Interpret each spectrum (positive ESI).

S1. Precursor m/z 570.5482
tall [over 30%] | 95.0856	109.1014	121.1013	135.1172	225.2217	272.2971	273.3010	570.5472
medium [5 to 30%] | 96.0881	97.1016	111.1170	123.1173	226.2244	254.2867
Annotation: Small ions: 135.1172 C10H15+, 123.1173 C9H15+, 121.1013 C9H13+, 111.1170 C8H15+, 109.1014 C8H13+, 97.1016 C7H13+, 95.0856 C7H11+. RT 16.0 min.

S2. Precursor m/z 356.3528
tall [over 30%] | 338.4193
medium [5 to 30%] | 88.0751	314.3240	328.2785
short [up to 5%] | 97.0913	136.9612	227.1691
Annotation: The ion is C22H46NO2+. Some main peaks are unassigned, so the spectrum may be mixed. RT 16.1 min.

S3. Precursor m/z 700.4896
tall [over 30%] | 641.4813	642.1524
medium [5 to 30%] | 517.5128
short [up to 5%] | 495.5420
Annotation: Ion formula probably C36H72NNaO8P+. This scan alone may not settle the call. RT 16.1 min.

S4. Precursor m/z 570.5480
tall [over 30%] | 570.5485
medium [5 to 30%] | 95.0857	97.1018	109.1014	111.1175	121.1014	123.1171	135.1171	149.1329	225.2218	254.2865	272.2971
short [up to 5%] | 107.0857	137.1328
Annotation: Small ions: 149.1329 C11H17+, 137.1328 C10H17+, 135.1171 C10H15+, 123.1171 C9H15+, 121.1014 C9H13+, 111.1175 C8H15+, 109.1014 C8H13+, 107.0857 C8H11+, 97.1018 C7H13+, 95.0857 C7H11+. RT 16.1 min.

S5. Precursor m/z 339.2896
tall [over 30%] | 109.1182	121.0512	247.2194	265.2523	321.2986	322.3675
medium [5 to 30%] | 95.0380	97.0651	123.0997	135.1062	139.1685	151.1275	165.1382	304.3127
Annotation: Ion C21H39O3+, likely [M+H]+ of C21H38O3; structure open. Some main peaks are unassigned, so the spectrum may be mixed. RT 16.1 min.

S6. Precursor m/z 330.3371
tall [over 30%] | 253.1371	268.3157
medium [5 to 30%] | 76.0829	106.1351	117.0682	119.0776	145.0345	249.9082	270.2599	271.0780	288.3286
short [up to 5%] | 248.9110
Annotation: The ion is C20H44NO2+. Some main peaks are unassigned, so the spectrum may be mixed. RT 16.2 min.

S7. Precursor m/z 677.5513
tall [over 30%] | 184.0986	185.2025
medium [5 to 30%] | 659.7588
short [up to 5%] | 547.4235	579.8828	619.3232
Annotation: Ion formula probably C45H73O4+. This scan alone may not settle the call. Some main peaks are unassigned, so the spectrum may be mixed. RT 16.2 min.

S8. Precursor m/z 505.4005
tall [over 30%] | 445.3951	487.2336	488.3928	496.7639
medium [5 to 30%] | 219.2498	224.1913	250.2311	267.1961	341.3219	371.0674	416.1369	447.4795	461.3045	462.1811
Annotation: Ion formula probably C30H53N2O4+. This scan alone may not settle the call. Some main peaks are unassigned, so the spectrum may be mixed. RT 16.2 min.

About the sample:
Source: Homo sapiens
MS platform: LTQ Orbitrap Velos
Study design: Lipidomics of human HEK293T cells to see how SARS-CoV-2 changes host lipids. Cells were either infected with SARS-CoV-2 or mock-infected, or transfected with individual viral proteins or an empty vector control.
This injection: material: cells; treatment: viral protein N plasmid; strain: HEK293T; time: 48 h
Dataset: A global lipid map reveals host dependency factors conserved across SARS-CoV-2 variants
